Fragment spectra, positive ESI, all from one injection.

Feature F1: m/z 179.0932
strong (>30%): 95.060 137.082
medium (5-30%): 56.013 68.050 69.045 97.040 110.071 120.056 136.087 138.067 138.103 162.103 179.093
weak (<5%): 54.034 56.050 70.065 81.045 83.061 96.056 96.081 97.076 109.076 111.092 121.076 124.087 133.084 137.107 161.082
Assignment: Ion C8H11N4O+, likely [M+H]+ of C8H10N4O; structure open. Estimated probability 0.87. Retention 546 s.
Peak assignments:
  56.013 = C2H2NO+
  68.050 = C4H6N+
  69.045 = C3H5N2+
  95.060 = C5H7N2+
  97.040 = C4H5N2O+
  97.076 = C5H9N2+
  110.071 = C5H8N3+
  120.056 = C6H6N3+
  136.087 = C7H10N3+
  137.082 = C6H9N4+
  138.067 = C6H8N3O+
  161.082 = C8H9N4+
  179.093 = C8H11N4O+ precursor
Candidates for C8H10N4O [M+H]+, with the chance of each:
  5-methyl-3-[(4-methylpyrazol-1-yl)methyl]-1,2,4-oxadiazole, Cc1cnn(Cc2noc(C)n2)c1 11%
  5-methyl-3-[(5-methylpyrazol-1-yl)methyl]-1,2,4-oxadiazole, Cc1nc(Cn2nccc2C)no1 5%
  5-methyl-3-[(3-methylpyrazol-1-yl)methyl]-1,2,4-oxadiazole, Cc1ccn(Cc2noc(C)n2)n1 4%
  none of these 80%

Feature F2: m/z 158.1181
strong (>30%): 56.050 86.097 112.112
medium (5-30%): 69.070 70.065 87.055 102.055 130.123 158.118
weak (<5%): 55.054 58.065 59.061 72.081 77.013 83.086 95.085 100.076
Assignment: Ion C8H16NO2+, likely [M+H]+ of C8H15NO2; structure open. Class: Carboxylic acids and derivatives. Estimated probability 0.88. Retention 544 s.
Peak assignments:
  56.050 = C3H6N+
  69.070 = C5H9+
  70.065 = C4H8N+
  86.097 = C5H12N+
  102.055 = C4H8NO2+
  112.112 = C7H14N+
  130.123 = C7H16NO+
  158.118 = C8H16NO2+ precursor
Candidates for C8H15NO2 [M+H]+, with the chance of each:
  2-(ethenylamino)-4-methylpentanoic acid, C=CNC(CC(C)C)C(=O)O 13%
  2-methyl-4-(2-methylpropyl)-1,3-oxazolidin-5-one, CC(C)CC1NC(C)OC1=O 4%
  none of these 83%

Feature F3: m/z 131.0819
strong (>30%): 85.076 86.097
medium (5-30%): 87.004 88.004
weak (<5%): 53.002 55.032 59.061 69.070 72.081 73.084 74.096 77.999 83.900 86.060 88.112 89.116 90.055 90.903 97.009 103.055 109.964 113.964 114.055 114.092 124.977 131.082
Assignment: Ion C5H11N2O2+, likely [M+H]+ of C5H10N2O2; structure open. Much of the strong signal is not assigned to this ion. Retention 546 s.

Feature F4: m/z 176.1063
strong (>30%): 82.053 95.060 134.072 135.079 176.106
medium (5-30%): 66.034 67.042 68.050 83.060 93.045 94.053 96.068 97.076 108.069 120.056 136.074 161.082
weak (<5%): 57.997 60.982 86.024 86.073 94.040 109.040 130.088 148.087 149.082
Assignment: Tentative composition C11H14NO+. A better scan would help confirm this. Retention 544 s.

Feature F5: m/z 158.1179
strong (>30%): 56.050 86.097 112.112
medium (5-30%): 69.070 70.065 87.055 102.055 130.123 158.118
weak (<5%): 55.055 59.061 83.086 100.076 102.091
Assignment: Ion C8H16NO2+, likely [M+H]+ of C8H15NO2; structure open. Class: Carboxylic acids and derivatives. Estimated probability 0.88. Retention 548 s.
Peak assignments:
  56.050 = C3H6N+
  69.070 = C5H9+
  70.065 = C4H8N+
  86.097 = C5H12N+
  102.055 = C4H8NO2+
  112.112 = C7H14N+
  130.123 = C7H16NO+
  158.118 = C8H16NO2+ precursor
Candidates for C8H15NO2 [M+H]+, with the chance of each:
  2-(ethenylamino)-4-methylpentanoic acid, C=CNC(CC(C)C)C(=O)O 13%
  2-methyl-4-(2-methylpropyl)-1,3-oxazolidin-5-one, CC(C)CC1NC(C)OC1=O 4%
  none of these 83%

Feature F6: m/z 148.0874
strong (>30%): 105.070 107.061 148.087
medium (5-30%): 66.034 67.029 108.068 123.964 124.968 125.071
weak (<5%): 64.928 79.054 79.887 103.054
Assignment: Composition C8H10N3+; not identified further. Estimated probability 1.00. Retention 550 s.
Peak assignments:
  66.034 = C4H4N+
  67.029 = C3H3N2+
  107.061 = C6H7N2+
  148.087 = C8H10N3+ precursor

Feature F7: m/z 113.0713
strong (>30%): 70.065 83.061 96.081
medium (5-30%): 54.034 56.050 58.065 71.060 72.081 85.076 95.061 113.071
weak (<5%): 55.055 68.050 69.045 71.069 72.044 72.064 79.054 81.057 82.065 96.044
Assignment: Ion C5H9N2O+, likely [M+H]+ of C5H8N2O; structure open. Estimated probability 0.75. Retention 541 s.
Peak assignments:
  54.034 = C3H4N+
  56.050 = C3H6N+
  58.065 = C3H8N+
  70.065 = C4H8N+
  71.060 = C3H7N2+
  72.044 = C3H6NO+
  83.061 = C4H7N2+
  85.076 = C4H9N2+
  95.061 = C5H7N2+
  113.071 = C5H9N2O+ precursor

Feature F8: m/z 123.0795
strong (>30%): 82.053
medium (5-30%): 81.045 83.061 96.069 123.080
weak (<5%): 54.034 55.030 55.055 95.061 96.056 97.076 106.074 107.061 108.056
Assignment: Small ions: 83.061 C4H7N2+, 81.045 C4H5N2+. Retention 550 s.

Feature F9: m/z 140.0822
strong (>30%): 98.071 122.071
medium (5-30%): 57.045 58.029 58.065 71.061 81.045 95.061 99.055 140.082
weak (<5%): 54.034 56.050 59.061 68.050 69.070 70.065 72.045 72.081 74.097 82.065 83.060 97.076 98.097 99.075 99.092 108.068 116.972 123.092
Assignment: Ion C6H10N3O+, likely [M+H]+ of C6H9N3O; structure open. Estimated probability 0.85. Retention 545 s.
Peak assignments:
  56.050 = C3H6N+
  57.045 = C2H5N2+
  58.029 = C2H4NO+
  58.065 = C3H8N+
  71.061 = C3H7N2+
  81.045 = C4H5N2+
  95.061 = C5H7N2+
  97.076 = C5H9N2+
  98.071 = C4H8N3+
  99.055 = C4H7N2O+
  122.071 = C6H8N3+
  140.082 = C6H10N3O+ precursor

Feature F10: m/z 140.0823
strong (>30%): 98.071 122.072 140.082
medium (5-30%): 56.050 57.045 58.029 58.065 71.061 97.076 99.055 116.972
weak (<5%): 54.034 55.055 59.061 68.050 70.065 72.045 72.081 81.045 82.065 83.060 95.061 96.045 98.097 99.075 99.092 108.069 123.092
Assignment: Ion C6H10N3O+, likely [M+H]+ of C6H9N3O; structure open. Estimated probability 0.85. Retention 541 s.
Peak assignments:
  56.050 = C3H6N+
  57.045 = C2H5N2+
  58.029 = C2H4NO+
  58.065 = C3H8N+
  71.061 = C3H7N2+
  81.045 = C4H5N2+
  82.065 = C5H8N+
  95.061 = C5H7N2+
  97.076 = C5H9N2+
  98.071 = C4H8N3+
  99.055 = C4H7N2O+
  122.072 = C6H8N3+
  140.082 = C6H10N3O+ precursor

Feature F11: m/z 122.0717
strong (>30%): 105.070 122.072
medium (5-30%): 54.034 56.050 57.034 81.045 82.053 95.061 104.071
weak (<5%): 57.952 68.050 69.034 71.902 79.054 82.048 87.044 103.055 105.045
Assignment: Neutral losses: HCN to 95.061. Small ions: 105.070 C8H9+, 105.045 C6H5N2+, 95.061 C5H7N2+, 81.045 C4H5N2+, 57.034 C3H5O+, 54.034 C3H4N+. Retention 543 s.

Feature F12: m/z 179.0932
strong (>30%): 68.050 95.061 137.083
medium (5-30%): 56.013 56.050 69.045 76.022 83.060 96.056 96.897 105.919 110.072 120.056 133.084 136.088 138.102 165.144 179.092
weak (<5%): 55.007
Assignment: Ion C8H11N4O+, likely [M+H]+ of C8H10N4O; structure open. Estimated probability 0.82. Retention 542 s.
Peak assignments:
  56.013 = C2H2NO+
  56.050 = C3H6N+
  68.050 = C4H6N+
  69.045 = C3H5N2+
  83.060 = C4H7N2+
  95.061 = C5H7N2+
  96.056 = C4H6N3+
  110.072 = C5H8N3+
  120.056 = C6H6N3+
  136.088 = C7H10N3+
  137.083 = C6H9N4+
  179.092 = C8H11N4O+ precursor

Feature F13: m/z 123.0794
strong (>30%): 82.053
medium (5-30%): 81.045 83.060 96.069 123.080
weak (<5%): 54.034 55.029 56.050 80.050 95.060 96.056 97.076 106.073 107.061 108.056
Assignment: Small ions: 83.060 C4H7N2+, 81.045 C4H5N2+. Retention 542 s.

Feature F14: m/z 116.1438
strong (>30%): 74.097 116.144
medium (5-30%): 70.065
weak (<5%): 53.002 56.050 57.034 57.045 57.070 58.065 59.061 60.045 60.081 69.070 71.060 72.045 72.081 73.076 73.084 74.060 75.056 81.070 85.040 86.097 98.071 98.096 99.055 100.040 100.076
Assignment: Ion C7H18N+, likely [M+H]+ of C7H17N; structure open. A better scan would help confirm this. Estimated probability 0.90. Retention 543 s.
Peak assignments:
  58.065 = C3H8N+
  72.081 = C4H10N+
  74.097 = C4H12N+
  116.144 = C7H18N+ precursor
Candidates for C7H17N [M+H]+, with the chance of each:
  CCCN(CC)CC 11%
  [(2R)-3,3-dimethylbutan-2-yl]-methanidylazanium, [CH2-][NH2+]C(C)C(C)(C)C 10%
  N-methyl-N-propan-2-ylpropan-1-amine, CCCN(C)C(C)C 8%
  hexan-2-yl(methanidyl)azanium, [CH2-][NH2+]C(C)CCCC 5%
  none of these 66%

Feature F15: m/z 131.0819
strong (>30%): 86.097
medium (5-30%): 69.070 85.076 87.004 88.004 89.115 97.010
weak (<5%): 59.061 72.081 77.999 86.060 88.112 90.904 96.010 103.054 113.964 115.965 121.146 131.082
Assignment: Tentative composition C5H11N2O2+. Much of the strong signal is not assigned to this ion. Retention 542 s.

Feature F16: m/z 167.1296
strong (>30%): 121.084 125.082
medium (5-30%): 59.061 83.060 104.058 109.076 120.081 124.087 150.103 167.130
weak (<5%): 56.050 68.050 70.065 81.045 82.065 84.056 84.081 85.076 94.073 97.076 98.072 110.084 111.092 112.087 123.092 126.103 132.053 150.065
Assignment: Composition C8H15N4+; not identified further. Estimated probability 0.98. Retention 544 s.
Peak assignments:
  56.050 = C3H6N+
  59.061 = C2H7N2+
  83.060 = C4H7N2+
  109.076 = C6H9N2+
  111.092 = C6H11N2+
  124.087 = C6H10N3+
  125.082 = C5H9N4+
  126.103 = C6H12N3+
  150.103 = C8H12N3+
  167.130 = C8H15N4+ precursor

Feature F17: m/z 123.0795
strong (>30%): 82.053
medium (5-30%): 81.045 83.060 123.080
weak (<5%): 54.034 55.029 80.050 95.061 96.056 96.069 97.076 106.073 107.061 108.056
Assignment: Small ions: 83.060 C4H7N2+, 81.045 C4H5N2+. Retention 546 s.

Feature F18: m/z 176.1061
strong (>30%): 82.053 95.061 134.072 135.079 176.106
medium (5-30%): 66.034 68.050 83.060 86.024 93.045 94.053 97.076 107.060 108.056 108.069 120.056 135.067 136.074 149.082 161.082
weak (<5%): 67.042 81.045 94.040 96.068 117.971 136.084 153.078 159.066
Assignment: Tentative composition C11H14NO+. A better scan would help confirm this. Retention 548 s.

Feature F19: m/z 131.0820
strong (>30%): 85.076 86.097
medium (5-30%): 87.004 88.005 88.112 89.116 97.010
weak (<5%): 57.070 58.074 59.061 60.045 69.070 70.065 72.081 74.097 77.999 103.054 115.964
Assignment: Ion C5H11N2O2+, likely [M+H]+ of C5H10N2O2; structure open. Much of the strong signal is not assigned to this ion. Retention 550 s.

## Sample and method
Source: Mus musculus
Acquired on: Q Exactive
Project: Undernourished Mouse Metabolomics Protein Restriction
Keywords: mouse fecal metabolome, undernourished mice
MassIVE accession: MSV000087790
